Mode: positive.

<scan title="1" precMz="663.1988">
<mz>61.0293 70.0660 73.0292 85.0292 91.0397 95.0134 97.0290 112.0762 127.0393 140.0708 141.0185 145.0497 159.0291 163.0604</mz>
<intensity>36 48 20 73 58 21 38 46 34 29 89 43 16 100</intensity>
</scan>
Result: Small ions: 159.0291 C6H7O5+, 141.0185 C6H5O4+, 140.0708 C7H10NO2+, 127.0393 C6H7O3+, 112.0762 C6H10NO+, 97.0290 C5H5O2+, 95.0134 C5H3O2+, 91.0397 C3H7O3+, 85.0292 C4H5O2+. Energy setting: 27.5.

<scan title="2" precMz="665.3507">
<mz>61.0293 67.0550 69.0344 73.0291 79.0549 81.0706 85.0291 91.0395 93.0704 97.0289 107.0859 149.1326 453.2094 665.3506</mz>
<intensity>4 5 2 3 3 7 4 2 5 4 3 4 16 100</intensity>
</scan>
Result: C33H54NaO12+; most likely C33H54O12 as [M+Na]+. No structure assigned. Energy setting: 27.5.
Peak assignments: 61.0293: C2H5O2+; 67.0550: C5H7+; 69.0344: C4H5O+; 73.0291: C3H5O2+; 79.0549: C6H7+; 81.0706: C6H9+; 85.0291: C4H5O2+; 91.0395: C3H7O3+; 93.0704: C7H9+; 97.0289: C5H5O2+; 107.0859: C8H11+; 149.1326: C11H17+; 453.2094: C21H34NaO9+; 665.3506: C33H54NaO12+ (precursor)

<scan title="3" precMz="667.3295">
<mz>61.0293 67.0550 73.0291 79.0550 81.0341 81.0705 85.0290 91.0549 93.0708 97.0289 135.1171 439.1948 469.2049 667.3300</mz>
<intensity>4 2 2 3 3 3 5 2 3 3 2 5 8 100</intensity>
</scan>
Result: C32H52NaO13+; most likely C32H52O13 as [M+Na]+. No structure assigned. Energy setting: 27.5.
Peak assignments: 61.0293: C2H5O2+; 67.0550: C5H7+; 73.0291: C3H5O2+; 79.0550: C6H7+; 81.0341: C5H5O+; 81.0705: C6H9+; 85.0290: C4H5O2+; 91.0549: C7H7+; 93.0708: C7H9+; 97.0289: C5H5O2+; 135.1171: C10H15+; 439.1948: C20H32NaO9+; 469.2049: C21H34NaO10+ loss of C11H18O3; 667.3300: C32H52NaO13+ (precursor)

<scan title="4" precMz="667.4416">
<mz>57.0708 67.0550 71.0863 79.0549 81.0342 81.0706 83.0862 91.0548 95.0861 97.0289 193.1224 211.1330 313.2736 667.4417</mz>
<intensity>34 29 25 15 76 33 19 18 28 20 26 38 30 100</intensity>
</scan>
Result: Small ions: 97.0289 C5H5O2+, 95.0861 C7H11+, 91.0548 C7H7+, 83.0862 C6H11+, 81.0706 C6H9+, 81.0342 C5H5O+, 79.0549 C6H7+. Energy setting: 27.5.

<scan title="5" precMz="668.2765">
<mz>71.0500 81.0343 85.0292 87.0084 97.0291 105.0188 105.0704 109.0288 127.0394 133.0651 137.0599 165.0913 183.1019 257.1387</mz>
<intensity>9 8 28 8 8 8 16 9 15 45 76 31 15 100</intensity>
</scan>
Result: C28H46NO17+; most likely C28H42O17 as [M+NH4]+. No structure assigned. Energy setting: 27.5.
Peak assignments: 71.0500: C4H7O+; 81.0343: C5H5O+; 85.0292: C4H5O2+; 87.0084: C3H3O3+; 97.0291: C5H5O2+; 105.0188: C3H5O4+; 105.0704: C8H9+; 109.0288: C6H5O2+; 127.0394: C6H7O3+; 133.0651: C9H9O+; 137.0599: C8H9O2+; 165.0913: C10H13O2+; 183.1019: C10H15O3+; 257.1387: C13H21O5+

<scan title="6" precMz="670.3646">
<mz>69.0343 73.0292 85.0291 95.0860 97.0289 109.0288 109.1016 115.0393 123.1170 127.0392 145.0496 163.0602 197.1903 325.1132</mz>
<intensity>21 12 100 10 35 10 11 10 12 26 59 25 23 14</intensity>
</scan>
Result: C30H56NO15+; most likely C30H52O15 as [M+NH4]+. No structure assigned. Energy setting: 27.5.
Peak assignments: 69.0343: C4H5O+; 73.0292: C3H5O2+; 85.0291: C4H5O2+; 95.0860: C7H11+; 97.0289: C5H5O2+; 109.0288: C6H5O2+; 109.1016: C8H13+; 115.0393: C5H7O3+; 123.1170: C9H15+; 127.0392: C6H7O3+; 145.0496: C6H9O4+; 163.0602: C6H11O5+; 197.1903: C13H25O+; 325.1132: C12H21O10+

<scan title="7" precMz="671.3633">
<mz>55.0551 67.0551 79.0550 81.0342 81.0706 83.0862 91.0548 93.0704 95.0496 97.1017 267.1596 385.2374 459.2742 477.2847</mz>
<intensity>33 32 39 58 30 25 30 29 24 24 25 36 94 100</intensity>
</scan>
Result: C34H55O13+; most likely C34H54O13 as [M+H]+. No structure assigned. Energy setting: 27.5.
Peak assignments: 55.0551: C4H7+; 67.0551: C5H7+; 79.0550: C6H7+; 81.0342: C5H5O+; 81.0706: C6H9+; 83.0862: C6H11+; 91.0548: C7H7+; 93.0704: C7H9+; 95.0496: C6H7O+; 97.1017: C7H13+; 267.1596: C15H23O4+; 385.2374: C24H33O4+; 459.2742: C27H39O6+; 477.2847: C27H41O7+ loss of C7H14O6

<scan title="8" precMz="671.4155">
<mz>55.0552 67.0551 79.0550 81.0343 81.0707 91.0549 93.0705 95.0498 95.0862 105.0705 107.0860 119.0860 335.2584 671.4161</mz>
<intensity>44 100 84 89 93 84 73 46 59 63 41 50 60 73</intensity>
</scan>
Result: Small ions: 119.0860 C9H11+, 107.0860 C8H11+, 105.0705 C8H9+, 95.0862 C7H11+, 95.0498 C6H7O+, 93.0705 C7H9+, 91.0549 C7H7+, 81.0707 C6H9+, 81.0343 C5H5O+, 79.0550 C6H7+. Energy setting: 27.5.

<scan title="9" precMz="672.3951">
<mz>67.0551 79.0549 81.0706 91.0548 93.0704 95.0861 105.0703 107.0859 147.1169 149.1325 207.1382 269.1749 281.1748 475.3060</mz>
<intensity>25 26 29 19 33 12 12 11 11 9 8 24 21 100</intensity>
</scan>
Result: C34H58NO12+; most likely C34H54O12 as [M+NH4]+. No structure assigned. Energy setting: 27.5.
Peak assignments: 67.0551: C5H7+; 79.0549: C6H7+; 81.0706: C6H9+; 91.0548: C7H7+; 93.0704: C7H9+; 95.0861: C7H11+; 105.0703: C8H9+; 107.0859: C8H11+; 147.1169: C11H15+; 149.1325: C11H17+; 207.1382: C13H19O2+; 269.1749: C15H25O4+; 281.1748: C16H25O4+; 475.3060: C28H43O6+ loss of C6H15NO6

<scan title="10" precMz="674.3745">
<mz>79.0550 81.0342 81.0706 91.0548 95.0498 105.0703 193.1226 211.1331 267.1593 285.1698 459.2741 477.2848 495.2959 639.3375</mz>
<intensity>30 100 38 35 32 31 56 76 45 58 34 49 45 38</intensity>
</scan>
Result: C33H56NO13+; most likely C33H52O13 as [M+NH4]+. No structure assigned. Energy setting: 27.5.
Peak assignments: 79.0550: C6H7+; 81.0342: C5H5O+; 81.0706: C6H9+; 91.0548: C7H7+; 95.0498: C6H7O+; 105.0703: C8H9+; 193.1226: C12H17O2+; 211.1331: C12H19O3+; 267.1593: C15H23O4+; 285.1698: C15H25O5+; 477.2848: C27H41O7+ loss of C6H15NO6; 495.2959: C27H43O8+ loss of C6H13NO5; 639.3375: C33H51O12+ loss of H2O + NH3

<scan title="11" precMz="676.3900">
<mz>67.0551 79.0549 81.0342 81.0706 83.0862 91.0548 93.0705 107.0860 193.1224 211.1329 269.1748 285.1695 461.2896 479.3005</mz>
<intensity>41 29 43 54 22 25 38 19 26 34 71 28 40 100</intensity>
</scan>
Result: C33H58NO13+; most likely C33H54O13 as [M+NH4]+. No structure assigned. Energy setting: 27.5.
Peak assignments: 67.0551: C5H7+; 79.0549: C6H7+; 81.0342: C5H5O+; 81.0706: C6H9+; 83.0862: C6H11+; 91.0548: C7H7+; 93.0705: C7H9+; 107.0860: C8H11+; 193.1224: C12H17O2+; 211.1329: C12H19O3+; 269.1748: C15H25O4+; 285.1695: C15H25O5+; 479.3005: C27H43O7+ loss of C6H15NO6

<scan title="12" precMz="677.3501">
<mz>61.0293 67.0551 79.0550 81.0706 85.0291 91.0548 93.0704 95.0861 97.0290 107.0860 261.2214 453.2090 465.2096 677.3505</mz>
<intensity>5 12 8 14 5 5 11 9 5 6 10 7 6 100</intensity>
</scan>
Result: Ion formula probably C34H54NaO12+. Energy setting: 27.5.
Peak assignments: 61.0293: C2H5O2+; 67.0551: C5H7+; 79.0550: C6H7+; 81.0706: C6H9+; 85.0291: C4H5O2+; 91.0548: C7H7+; 93.0704: C7H9+; 95.0861: C7H11+; 97.0290: C5H5O2+; 107.0860: C8H11+; 261.2214: C18H29O+; 453.2090: C21H34NaO9+; 465.2096: C22H34NaO9+; 677.3505: C34H54NaO12+ (precursor)

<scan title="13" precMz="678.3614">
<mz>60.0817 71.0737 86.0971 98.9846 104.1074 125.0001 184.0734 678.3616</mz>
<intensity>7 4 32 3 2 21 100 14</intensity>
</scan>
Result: Ion formula probably C32H57NO12P+. Energy setting: 27.5.
Peak assignments: 60.0817: C3H10N+; 86.0971: C5H12N+; 125.0001: C2H6O4P+; 184.0734: C5H15NO4P+; 678.3616: C32H57NO12P+ (precursor)

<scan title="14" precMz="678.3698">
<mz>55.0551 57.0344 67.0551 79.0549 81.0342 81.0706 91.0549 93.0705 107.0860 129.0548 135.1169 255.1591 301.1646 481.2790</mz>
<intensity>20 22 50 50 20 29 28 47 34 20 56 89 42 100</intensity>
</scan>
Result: Tentatively the lipid MGDG 23:4;O4 (C32H52O14, [M+NH4]+). Energy setting: 27.5.
Peak assignments: 55.0551: C4H7+; 57.0344: C3H5O+; 67.0551: C5H7+; 79.0549: C6H7+; 81.0342: C5H5O+; 81.0706: C6H9+; 91.0549: C7H7+; 93.0705: C7H9+; 107.0860: C8H11+; 129.0548: C6H9O3+; 135.1169: C10H15+; 255.1591: C14H23O4+; 301.1646: C15H25O6+; 481.2790: C26H41O8+ loss of C6H15NO6

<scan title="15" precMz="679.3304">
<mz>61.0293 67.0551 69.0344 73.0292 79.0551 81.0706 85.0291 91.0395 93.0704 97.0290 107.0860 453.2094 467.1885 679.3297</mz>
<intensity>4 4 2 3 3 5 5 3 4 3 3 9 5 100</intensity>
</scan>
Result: Ion formula probably C33H52NaO13+. Energy setting: 27.5.
Peak assignments: 61.0293: C2H5O2+; 67.0551: C5H7+; 69.0344: C4H5O+; 73.0292: C3H5O2+; 79.0551: C6H7+; 81.0706: C6H9+; 85.0291: C4H5O2+; 91.0395: C3H7O3+; 93.0704: C7H9+; 97.0290: C5H5O2+; 107.0860: C8H11+; 453.2094: C21H34NaO9+; 467.1885: C21H32NaO10+; 679.3297: C33H52NaO13+ (precursor)

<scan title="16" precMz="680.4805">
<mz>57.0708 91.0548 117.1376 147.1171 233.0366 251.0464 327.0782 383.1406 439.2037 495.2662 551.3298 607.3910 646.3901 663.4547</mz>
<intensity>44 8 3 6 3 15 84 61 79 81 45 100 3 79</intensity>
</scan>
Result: Likely Tris(2,4-di-tert-butylphenyl)phosphate, CC(C)(C)c1ccc(OP(=O)(Oc2ccc(C(C)(C)C)cc2C(C)(C)C)Oc2ccc(C(C)(C)C)cc2C(C)(C)C)c(C(C)(C)C)c1 (C42H63O4P, [M+NH4]+). Likely class: Organic phosphoric acids and derivatives. Energy setting: 27.5.
Structure candidates for C42H63O4P [M+NH4]+, most likely first: Tris(2,4-di-tert-butylphenyl)phosphate, CC(C)(C)c1ccc(OP(=O)(Oc2ccc(C(C)(C)C)cc2C(C)(C)C)Oc2ccc(C(C)(C)C)cc2C(C)(C)C)c(C(C)(C)C)c1, p=71%; other, p=29%
Peak assignments: 57.0708: C4H9+ (piece *C(C)(C)C); 91.0548: C7H7+; 147.1171: C11H15+; 251.0464: C12H12O4P+; 327.0782: C18H16O4P+; 383.1406: C22H24O4P+; 439.2037: C26H32O4P+; 495.2662: C30H40O4P+ loss of C12H27N; 551.3298: C34H48O4P+ loss of C8H19N; 607.3910: C38H56O4P+ loss of C4H11N; 663.4547: C42H64O4P+ loss of NH3

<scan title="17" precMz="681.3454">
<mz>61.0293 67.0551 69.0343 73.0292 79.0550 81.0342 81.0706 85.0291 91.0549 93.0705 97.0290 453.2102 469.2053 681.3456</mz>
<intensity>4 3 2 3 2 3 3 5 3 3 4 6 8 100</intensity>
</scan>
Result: C33H54NaO13+; most likely C33H54O13 as [M+Na]+. No structure assigned. Energy setting: 27.5.
Peak assignments: 61.0293: C2H5O2+; 67.0551: C5H7+; 69.0343: C4H5O+; 73.0292: C3H5O2+; 79.0550: C6H7+; 81.0342: C5H5O+; 81.0706: C6H9+; 85.0291: C4H5O2+; 91.0549: C7H7+; 93.0705: C7H9+; 97.0290: C5H5O2+; 453.2102: C21H34NaO9+; 469.2053: C21H34NaO10+; 681.3456: C33H54NaO13+ (precursor)

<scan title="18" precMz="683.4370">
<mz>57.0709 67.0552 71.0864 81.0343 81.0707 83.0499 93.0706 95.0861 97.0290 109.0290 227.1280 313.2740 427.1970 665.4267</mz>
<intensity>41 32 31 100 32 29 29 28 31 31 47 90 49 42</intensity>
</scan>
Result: Ion formula probably C37H63O11+. Energy setting: 27.5.
Peak assignments: 57.0709: C4H9+; 67.0552: C5H7+; 71.0864: C5H11+; 81.0343: C5H5O+; 81.0707: C6H9+; 83.0499: C5H7O+; 93.0706: C7H9+; 95.0861: C7H11+; 97.0290: C5H5O2+; 109.0290: C6H5O2+; 227.1280: C12H19O4+; 313.2740: C19H37O3+; 427.1970: C21H31O9+; 665.4267: C37H61O10+ loss of H2O

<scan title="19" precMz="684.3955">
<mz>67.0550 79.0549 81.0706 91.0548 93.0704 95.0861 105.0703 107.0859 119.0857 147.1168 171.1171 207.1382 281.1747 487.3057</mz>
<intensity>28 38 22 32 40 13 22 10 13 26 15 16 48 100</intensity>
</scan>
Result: C35H58NO12+; most likely C35H54O12 as [M+NH4]+. No structure assigned. Energy setting: 27.5.
Peak assignments: 67.0550: C5H7+; 79.0549: C6H7+; 81.0706: C6H9+; 91.0548: C7H7+; 93.0704: C7H9+; 95.0861: C7H11+; 105.0703: C8H9+; 107.0859: C8H11+; 119.0857: C9H11+; 147.1168: C11H15+; 171.1171: C13H15+; 207.1382: C13H19O2+; 281.1747: C16H25O4+; 487.3057: C29H43O6+ loss of C6H15NO6

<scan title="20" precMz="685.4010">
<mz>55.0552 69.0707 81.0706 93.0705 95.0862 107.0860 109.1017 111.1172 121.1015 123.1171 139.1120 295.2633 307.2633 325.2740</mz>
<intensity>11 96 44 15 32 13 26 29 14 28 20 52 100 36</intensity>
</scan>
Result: Ion formula probably C32H61O15+. Energy setting: 27.5.
Peak assignments: 55.0552: C4H7+; 69.0707: C5H9+; 81.0706: C6H9+; 93.0705: C7H9+; 95.0862: C7H11+; 107.0860: C8H11+; 109.1017: C8H13+; 111.1172: C8H15+; 121.1015: C9H13+; 123.1171: C9H15+; 139.1120: C9H15O+; 295.2633: C19H35O2+; 307.2633: C20H35O2+; 325.2740: C20H37O3+

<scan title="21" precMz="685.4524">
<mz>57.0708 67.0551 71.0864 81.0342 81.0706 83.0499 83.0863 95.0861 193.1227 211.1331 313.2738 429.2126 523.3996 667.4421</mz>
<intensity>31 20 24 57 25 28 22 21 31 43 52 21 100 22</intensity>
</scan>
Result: Ion formula probably C37H65O11+. Energy setting: 27.5.
Peak assignments: 57.0708: C4H9+; 67.0551: C5H7+; 71.0864: C5H11+; 81.0342: C5H5O+; 81.0706: C6H9+; 83.0499: C5H7O+; 83.0863: C6H11+; 95.0861: C7H11+; 193.1227: C12H17O2+; 211.1331: C12H19O3+; 313.2738: C19H37O3+; 429.2126: C21H33O9+; 523.3996: C31H55O6+ loss of C6H10O5; 667.4421: C37H63O10+ loss of H2O

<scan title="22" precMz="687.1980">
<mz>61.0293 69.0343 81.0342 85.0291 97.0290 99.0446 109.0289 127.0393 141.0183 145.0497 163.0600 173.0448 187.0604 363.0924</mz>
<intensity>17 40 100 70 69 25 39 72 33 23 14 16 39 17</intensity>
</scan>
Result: Ion formula probably C26H39O21+. Energy setting: 27.5.
Peak assignments: 61.0293: C2H5O2+; 69.0343: C4H5O+; 81.0342: C5H5O+; 85.0291: C4H5O2+; 97.0290: C5H5O2+; 99.0446: C5H7O2+; 109.0289: C6H5O2+; 127.0393: C6H7O3+; 141.0183: C6H5O4+; 145.0497: C6H9O4+; 163.0600: C6H11O5+; 173.0448: C7H9O5+; 187.0604: C8H11O5+; 363.0924: C14H19O11+

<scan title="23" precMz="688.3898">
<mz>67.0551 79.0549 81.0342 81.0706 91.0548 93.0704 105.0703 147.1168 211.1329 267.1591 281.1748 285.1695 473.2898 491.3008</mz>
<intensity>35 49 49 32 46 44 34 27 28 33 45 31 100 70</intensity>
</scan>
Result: C34H58NO13+; most likely C34H54O13 as [M+NH4]+. No structure assigned. Energy setting: 27.5.
Peak assignments: 67.0551: C5H7+; 79.0549: C6H7+; 81.0342: C5H5O+; 81.0706: C6H9+; 91.0548: C7H7+; 93.0704: C7H9+; 105.0703: C8H9+; 147.1168: C11H15+; 211.1329: C12H19O3+; 267.1591: C15H23O4+; 281.1748: C16H25O4+; 285.1695: C15H25O5+; 491.3008: C28H43O7+ loss of C6H15NO6

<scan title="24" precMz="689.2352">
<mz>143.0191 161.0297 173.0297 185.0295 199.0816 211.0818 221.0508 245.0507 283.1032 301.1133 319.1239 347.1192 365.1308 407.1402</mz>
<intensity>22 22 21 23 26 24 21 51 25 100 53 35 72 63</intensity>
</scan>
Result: Mass differences fit C12H20O10 to 365.1308. Energy setting: 27.5.

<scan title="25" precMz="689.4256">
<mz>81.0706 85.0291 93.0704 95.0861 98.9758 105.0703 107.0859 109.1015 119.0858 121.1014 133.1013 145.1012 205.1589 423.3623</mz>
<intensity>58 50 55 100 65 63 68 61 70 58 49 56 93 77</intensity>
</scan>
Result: Ion formula probably C39H61O10+. Energy setting: 27.5.
Peak assignments: 81.0706: C6H9+; 85.0291: C4H5O2+; 93.0704: C7H9+; 95.0861: C7H11+; 105.0703: C8H9+; 107.0859: C8H11+; 109.1015: C8H13+; 119.0858: C9H11+; 121.1014: C9H13+; 133.1013: C10H13+; 145.1012: C11H13+; 205.1589: C14H21O+; 423.3623: C30H47O+

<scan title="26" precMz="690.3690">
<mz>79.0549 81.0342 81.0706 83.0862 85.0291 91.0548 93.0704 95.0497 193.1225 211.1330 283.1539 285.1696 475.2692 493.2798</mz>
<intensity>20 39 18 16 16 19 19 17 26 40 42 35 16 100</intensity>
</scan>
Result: Tentatively the lipid MGDG 24:5;O4 (C33H52O14, [M+NH4]+). Energy setting: 27.5.
Peak assignments: 79.0549: C6H7+; 81.0342: C5H5O+; 81.0706: C6H9+; 83.0862: C6H11+; 85.0291: C4H5O2+; 91.0548: C7H7+; 93.0704: C7H9+; 95.0497: C6H7O+; 193.1225: C12H17O2+; 211.1330: C12H19O3+; 283.1539: C15H23O5+; 285.1696: C15H25O5+; 493.2798: C27H41O8+ loss of C6H15NO6

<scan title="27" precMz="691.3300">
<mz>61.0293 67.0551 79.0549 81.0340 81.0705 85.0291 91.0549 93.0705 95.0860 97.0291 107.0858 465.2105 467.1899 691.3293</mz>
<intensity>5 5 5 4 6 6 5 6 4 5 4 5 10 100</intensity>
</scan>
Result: Small ions: 107.0858 C8H11+, 97.0291 C5H5O2+, 95.0860 C7H11+, 93.0705 C7H9+, 91.0549 C7H7+, 85.0291 C4H5O2+, 81.0705 C6H9+, 81.0340 C5H5O+, 79.0549 C6H7+. Formula candidates: C40H51O8S+ (90% of fragment height); C34H52NaO13+ (90% of fragment height). Energy setting: 27.5.

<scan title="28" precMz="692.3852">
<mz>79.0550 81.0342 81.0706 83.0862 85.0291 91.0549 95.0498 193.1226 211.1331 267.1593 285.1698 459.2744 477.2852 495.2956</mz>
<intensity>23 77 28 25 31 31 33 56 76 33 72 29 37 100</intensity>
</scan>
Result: Tentatively the lipid MGDG 24:4;O4 (C33H54O14, [M+NH4]+). Energy setting: 27.5.
Peak assignments: 79.0550: C6H7+; 81.0342: C5H5O+; 81.0706: C6H9+; 83.0862: C6H11+; 85.0291: C4H5O2+; 91.0549: C7H7+; 95.0498: C6H7O+; 193.1226: C12H17O2+; 211.1331: C12H19O3+; 267.1593: C15H23O4+; 285.1698: C15H25O5+; 495.2956: C27H43O8+ loss of C6H15NO6

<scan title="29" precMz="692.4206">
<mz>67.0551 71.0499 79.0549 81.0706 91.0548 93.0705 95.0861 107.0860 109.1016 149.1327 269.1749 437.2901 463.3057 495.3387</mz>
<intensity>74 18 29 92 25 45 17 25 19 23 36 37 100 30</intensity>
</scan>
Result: Ion formula probably C34H62NO13+. Energy setting: 27.5.
Peak assignments: 67.0551: C5H7+; 71.0499: C4H7O+; 79.0549: C6H7+; 81.0706: C6H9+; 91.0548: C7H7+; 93.0705: C7H9+; 95.0861: C7H11+; 107.0860: C8H11+; 109.1016: C8H13+; 149.1327: C11H17+; 269.1749: C15H25O4+; 437.2901: C25H41O6+

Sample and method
Source given for the study: Camellia sinensis
Instrument: Q Exactive
Project: Reference metabolome of Camellia sinensis, several tissues, redundant spectra removed
